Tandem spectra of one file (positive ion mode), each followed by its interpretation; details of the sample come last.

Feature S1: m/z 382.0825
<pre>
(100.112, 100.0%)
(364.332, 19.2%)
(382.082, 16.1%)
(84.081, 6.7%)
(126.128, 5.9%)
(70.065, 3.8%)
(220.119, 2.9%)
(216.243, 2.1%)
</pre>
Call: By mass alone: 126.128 C8H16N+, 100.112 C6H14N+, 84.081 C5H10N+. Retention time: 76 s.

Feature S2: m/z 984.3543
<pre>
(177.055, 100.0%) (C10H9O3+)
(142.086, 65.1%) (C7H12NO2+)
(160.097, 58.8%) (C7H14NO3+)
(145.028, 32.1%) (C9H5O2+)
(125.060, 28.2%) (C7H9O2+)
(322.149, 8.9%) (C13H24NO8+)
(79.054, 8.3%) (C6H7+)
(98.060, 8.3%) (C5H8NO+)
(339.107, 6.9%) (C16H19O8+)
(117.033, 5.7%) (C8H5O+)
(321.097, 4.7%) (C16H17O7+)
(107.049, 3.0%)
(81.034, 2.8%)
(85.028, 2.5%)
(116.070, 2.4%)
(447.347, 2.3%)
(195.065, 2.2%)
</pre>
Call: Ion formula probably C41H62NO26+. Retention time: 77 s.

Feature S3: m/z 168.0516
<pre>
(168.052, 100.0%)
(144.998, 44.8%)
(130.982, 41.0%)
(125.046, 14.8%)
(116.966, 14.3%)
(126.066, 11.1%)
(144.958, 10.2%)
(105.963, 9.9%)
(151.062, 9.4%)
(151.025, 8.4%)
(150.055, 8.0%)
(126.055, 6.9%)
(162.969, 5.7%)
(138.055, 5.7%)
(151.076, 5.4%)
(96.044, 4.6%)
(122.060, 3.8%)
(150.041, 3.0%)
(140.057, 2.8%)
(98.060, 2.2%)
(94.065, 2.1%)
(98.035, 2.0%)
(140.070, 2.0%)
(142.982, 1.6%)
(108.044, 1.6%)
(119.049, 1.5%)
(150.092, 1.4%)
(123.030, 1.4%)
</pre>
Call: Ion C5H6N5O2+, likely [M+H]+ of C5H5N5O2; structure open. Much of the strong signal is not assigned to this ion. Retention time: 92 s.

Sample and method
Organism: Solanum lycopersicum
Acquired on: Q Exactive
Extract: methanol-water (1:1)
Method: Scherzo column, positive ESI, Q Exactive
Material: Roots
Data set: Tomato Endophyte Positive Mode
